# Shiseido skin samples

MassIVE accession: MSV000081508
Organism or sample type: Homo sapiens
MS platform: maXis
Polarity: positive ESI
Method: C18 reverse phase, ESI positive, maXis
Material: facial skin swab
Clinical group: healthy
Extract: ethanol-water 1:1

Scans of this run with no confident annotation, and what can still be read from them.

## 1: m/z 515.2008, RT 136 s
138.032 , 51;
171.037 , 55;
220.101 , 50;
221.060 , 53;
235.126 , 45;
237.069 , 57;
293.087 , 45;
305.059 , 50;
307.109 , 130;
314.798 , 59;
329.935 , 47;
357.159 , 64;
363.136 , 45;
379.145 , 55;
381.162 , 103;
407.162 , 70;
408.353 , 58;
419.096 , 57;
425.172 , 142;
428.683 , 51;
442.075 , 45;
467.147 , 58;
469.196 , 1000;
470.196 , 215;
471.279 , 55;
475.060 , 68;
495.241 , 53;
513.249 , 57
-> Neutral losses: CH2O2 to 469.196. Formula candidates: C26H31N2O9+ (73% of fragment height); C33H27N2O4+ (69% of fragment height).

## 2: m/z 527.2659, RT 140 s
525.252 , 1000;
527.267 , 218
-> Formula candidates: C30H39O8+ (45% of fragment height).

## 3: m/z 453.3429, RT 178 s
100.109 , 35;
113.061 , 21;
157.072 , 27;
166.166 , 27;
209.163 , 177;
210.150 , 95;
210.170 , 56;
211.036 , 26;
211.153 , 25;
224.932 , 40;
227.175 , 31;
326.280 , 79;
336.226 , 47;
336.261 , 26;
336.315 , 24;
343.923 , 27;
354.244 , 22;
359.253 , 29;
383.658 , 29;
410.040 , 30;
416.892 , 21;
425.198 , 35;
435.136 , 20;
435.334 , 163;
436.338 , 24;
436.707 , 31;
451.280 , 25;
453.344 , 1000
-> Neutral losses: H2O to 435.334. The ion is C24H45N4O4+. Likely class: Lactams. A better scan would help confirm this.
